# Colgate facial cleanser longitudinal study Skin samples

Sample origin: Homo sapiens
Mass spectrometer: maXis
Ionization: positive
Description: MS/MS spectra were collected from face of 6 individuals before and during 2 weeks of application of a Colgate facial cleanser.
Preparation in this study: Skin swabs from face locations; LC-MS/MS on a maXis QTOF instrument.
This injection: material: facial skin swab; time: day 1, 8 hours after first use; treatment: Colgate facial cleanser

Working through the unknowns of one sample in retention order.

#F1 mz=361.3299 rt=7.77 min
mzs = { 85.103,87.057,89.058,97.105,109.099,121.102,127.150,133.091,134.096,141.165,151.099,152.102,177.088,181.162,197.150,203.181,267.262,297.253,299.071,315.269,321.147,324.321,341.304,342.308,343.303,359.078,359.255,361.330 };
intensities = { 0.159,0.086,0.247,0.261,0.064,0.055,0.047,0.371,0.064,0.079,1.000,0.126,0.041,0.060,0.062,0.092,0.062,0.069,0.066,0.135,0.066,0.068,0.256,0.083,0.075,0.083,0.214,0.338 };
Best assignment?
Ion C21H45O4+, likely [M+H]+ of C21H44O4; structure open.

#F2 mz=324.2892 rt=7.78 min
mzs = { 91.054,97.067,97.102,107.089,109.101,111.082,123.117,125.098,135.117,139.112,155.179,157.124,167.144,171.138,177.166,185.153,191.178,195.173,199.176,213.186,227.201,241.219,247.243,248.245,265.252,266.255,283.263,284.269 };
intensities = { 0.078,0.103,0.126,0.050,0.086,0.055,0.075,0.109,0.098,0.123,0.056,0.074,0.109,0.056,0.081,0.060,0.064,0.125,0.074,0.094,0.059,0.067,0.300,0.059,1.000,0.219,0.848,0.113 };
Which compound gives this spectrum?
Composition C20H38NO2+; not identified further. This scan alone may not settle the call.
Fragment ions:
  283.263 C18H35O2+ (loss of C2H3N)
  265.252 C18H33O+ (loss of C2H5NO)
  247.243 C18H31+ (loss of C2H7NO2)
  227.201 C14H27O2+ (loss of C6H11N)
  213.186 C13H25O2+
  195.173 C13H23O+
  191.178 C14H23+
  185.153 C11H21O2+
  171.138 C10H19O2+
  155.179 C11H23+
  139.112 C9H15O+
  135.117 C10H15+
  123.117 C9H15+
  109.101 C8H13+
  97.102 C7H13+
  91.054 C7H7+

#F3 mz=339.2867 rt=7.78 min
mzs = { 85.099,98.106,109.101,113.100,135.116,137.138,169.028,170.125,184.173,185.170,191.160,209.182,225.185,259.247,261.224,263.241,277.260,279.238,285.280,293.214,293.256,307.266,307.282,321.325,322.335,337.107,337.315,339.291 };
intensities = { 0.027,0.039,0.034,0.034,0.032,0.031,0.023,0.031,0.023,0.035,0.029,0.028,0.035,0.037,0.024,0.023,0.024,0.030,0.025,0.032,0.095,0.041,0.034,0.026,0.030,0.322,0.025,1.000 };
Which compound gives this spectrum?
Tentative composition C21H39O3+. This scan alone may not settle the call.

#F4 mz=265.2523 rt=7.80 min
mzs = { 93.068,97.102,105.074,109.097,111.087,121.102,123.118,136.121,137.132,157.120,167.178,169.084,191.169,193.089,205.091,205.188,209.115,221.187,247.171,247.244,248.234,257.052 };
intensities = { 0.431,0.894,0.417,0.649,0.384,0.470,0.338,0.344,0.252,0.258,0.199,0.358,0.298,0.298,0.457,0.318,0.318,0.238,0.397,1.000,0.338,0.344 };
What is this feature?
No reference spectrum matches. No confident formula. Small ions: 167.178 C12H23+, 137.132 C10H17+, 123.118 C9H15+, 97.102 C7H13+.

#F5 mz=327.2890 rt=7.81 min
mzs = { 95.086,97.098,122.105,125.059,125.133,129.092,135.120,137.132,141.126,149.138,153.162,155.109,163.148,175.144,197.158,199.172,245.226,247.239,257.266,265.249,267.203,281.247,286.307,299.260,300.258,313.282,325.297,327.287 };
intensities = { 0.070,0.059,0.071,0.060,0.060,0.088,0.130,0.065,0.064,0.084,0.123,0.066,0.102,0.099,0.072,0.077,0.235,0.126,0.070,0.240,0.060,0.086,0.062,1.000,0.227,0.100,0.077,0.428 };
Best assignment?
Tentative composition C20H39O3+.
Fragment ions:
  327.287 C20H39O3+ (precursor)
  299.260 C18H35O3+ (loss of C2H4)
  281.247 C18H33O2+ (loss of C2H6O)
  245.226 C18H29+ (loss of C2H10O3)
  163.148 C12H19+
  153.162 C11H21+
  137.132 C10H17+
  129.092 C7H13O2+
  125.133 C9H17+
  125.059 C7H9O2+
  95.086 C7H11+

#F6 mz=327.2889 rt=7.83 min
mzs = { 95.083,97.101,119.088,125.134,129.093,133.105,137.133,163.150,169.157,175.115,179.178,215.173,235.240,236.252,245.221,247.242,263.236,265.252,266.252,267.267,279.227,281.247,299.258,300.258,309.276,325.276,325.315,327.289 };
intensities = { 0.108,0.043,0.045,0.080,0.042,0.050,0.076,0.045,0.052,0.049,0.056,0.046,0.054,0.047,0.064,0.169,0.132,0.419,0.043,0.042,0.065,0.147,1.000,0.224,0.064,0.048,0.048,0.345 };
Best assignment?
Ion C20H39O3+, likely [M+H]+ of C20H38O3; structure open.
Fragment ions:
  327.289 C20H39O3+ (precursor)
  309.276 C20H37O2+ (loss of H2O)
  299.258 C18H35O3+ (loss of C2H4)
  281.247 C18H33O2+ (loss of C2H6O)
  267.267 C18H35O+ (loss of C2H4O2)
  265.252 C18H33O+ (loss of C2H6O2)
  263.236 C18H31O+ (loss of C2H8O2)
  247.242 C18H31+ (loss of C2H8O3)
  235.240 C17H31+ (loss of C3H8O3)
  179.178 C13H23+
  137.133 C10H17+
  97.101 C7H13+

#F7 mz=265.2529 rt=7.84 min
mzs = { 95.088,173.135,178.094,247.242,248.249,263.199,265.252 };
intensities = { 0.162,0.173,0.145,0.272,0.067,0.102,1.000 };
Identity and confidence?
Tentative composition C18H33O+.

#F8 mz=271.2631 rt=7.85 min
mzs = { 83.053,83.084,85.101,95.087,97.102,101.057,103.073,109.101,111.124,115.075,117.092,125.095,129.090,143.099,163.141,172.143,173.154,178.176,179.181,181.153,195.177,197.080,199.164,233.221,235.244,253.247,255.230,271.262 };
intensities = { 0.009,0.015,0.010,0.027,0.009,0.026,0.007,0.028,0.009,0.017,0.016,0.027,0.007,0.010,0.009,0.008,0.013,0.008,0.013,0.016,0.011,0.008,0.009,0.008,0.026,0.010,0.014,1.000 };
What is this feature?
Composition C17H35O2+; not identified further.

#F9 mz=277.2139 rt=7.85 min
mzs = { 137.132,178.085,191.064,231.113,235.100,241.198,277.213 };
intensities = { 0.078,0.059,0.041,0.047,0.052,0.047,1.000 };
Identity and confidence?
Composition C16H30NaO2+; not identified further. Another ion of the same compound would help confirm this.

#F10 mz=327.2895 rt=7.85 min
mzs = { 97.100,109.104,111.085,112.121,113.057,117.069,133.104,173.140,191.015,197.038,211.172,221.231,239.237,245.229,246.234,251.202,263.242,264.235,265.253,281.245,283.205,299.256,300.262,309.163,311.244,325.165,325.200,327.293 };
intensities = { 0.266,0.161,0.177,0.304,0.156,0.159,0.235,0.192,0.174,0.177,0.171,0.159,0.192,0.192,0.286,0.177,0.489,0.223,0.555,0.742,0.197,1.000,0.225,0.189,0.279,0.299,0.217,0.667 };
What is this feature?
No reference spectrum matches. Candidate ion formulas, none certain: C20H39O3+ (score 0.40, explains 38%). Small ions: 97.100 C7H13+.

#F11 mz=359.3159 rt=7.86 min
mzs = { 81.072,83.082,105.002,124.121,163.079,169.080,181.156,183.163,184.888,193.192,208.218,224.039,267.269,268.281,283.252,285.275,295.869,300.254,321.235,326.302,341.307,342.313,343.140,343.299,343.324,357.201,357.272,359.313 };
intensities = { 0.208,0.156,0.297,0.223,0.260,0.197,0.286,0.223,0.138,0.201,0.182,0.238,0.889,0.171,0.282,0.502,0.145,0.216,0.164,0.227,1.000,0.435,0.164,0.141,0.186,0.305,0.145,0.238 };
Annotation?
Probably MG 18:0, C21H42O4, as [M+H]+. Much of the strong signal is not assigned to this ion.

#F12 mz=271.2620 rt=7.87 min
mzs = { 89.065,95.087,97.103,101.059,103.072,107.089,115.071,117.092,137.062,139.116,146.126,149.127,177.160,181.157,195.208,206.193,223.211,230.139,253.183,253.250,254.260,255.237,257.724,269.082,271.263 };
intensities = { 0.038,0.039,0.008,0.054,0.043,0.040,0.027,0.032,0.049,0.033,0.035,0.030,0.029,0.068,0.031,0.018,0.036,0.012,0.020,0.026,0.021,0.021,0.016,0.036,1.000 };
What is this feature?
Composition C17H35O2+; not identified further.

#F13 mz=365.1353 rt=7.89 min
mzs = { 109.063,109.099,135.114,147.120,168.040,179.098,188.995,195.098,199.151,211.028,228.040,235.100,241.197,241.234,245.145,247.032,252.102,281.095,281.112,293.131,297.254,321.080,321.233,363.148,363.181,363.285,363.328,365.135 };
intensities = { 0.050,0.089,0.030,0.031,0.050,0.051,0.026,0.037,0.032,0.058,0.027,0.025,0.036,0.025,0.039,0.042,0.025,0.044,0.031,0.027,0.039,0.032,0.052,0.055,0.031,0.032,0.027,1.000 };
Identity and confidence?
Tentative composition C20H22NaO5+.

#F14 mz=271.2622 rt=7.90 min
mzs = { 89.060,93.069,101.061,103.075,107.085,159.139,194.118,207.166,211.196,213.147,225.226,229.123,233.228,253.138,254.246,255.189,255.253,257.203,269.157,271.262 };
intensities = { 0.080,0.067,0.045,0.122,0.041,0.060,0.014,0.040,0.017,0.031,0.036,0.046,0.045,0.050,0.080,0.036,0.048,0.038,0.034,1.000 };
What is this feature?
Ion C17H35O2+, likely [M+H]+ of C17H34O2; structure open.

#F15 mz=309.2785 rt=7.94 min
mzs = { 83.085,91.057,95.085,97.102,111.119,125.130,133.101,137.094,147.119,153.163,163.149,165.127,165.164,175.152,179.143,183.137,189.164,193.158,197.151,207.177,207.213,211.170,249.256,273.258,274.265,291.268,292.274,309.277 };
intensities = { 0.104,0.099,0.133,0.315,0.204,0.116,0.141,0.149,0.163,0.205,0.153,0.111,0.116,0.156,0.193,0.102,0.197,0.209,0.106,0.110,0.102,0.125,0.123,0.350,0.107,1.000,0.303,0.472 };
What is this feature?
A weak lead: FA 20:2, C20H36O2, [M+H]+.
Fragment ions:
  309.277 C20H37O2+ (precursor)
  291.268 C20H35O+ (loss of H2O)
  273.258 C20H33+ (loss of 2 H2O)
  249.256 C18H33+ (loss of C2H4O2)
  211.170 C13H23O2+ (loss of C7H14)
  193.158 C13H21O+
  183.137 C11H19O2+
  179.143 C12H19O+
  165.164 C12H21+
  165.127 C11H17O+
  163.149 C12H19+
  153.163 C11H21+
  133.101 C10H13+
  97.102 C7H13+
  95.085 C7H11+
  83.085 C6H11+

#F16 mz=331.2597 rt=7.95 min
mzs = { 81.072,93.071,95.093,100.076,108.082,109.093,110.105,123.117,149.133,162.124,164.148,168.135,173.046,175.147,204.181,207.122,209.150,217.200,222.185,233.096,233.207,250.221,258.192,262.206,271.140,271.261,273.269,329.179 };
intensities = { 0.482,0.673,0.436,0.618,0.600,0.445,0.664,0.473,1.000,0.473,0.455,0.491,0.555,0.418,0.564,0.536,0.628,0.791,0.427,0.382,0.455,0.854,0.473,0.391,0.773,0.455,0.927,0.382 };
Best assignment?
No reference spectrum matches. No confident formula. Small ions: 149.133 C11H17+, 123.117 C9H15+.

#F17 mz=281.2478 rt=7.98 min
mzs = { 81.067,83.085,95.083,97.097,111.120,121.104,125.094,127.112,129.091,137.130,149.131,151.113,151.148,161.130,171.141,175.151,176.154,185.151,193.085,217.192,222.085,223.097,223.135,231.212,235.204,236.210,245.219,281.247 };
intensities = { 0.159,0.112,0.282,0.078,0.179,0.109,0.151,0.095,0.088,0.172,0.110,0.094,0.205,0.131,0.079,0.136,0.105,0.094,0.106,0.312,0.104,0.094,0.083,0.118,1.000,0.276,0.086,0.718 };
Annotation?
Probably FA 16:2 ethyl ester, C18H32O2, as [M+H]+.

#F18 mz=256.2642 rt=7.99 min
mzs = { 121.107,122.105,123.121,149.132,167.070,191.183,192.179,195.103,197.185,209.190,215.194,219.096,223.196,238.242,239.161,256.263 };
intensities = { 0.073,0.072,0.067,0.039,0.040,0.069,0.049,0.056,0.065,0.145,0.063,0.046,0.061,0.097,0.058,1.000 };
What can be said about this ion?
Tentative composition C16H34NO+. This scan alone may not settle the call.

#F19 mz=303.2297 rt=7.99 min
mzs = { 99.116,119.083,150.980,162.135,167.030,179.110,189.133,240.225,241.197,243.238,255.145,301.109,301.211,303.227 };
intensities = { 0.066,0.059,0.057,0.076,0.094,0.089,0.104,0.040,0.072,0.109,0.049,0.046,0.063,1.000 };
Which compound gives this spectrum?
Tentative composition C18H32NaO2+. Another ion of the same compound would help confirm this.
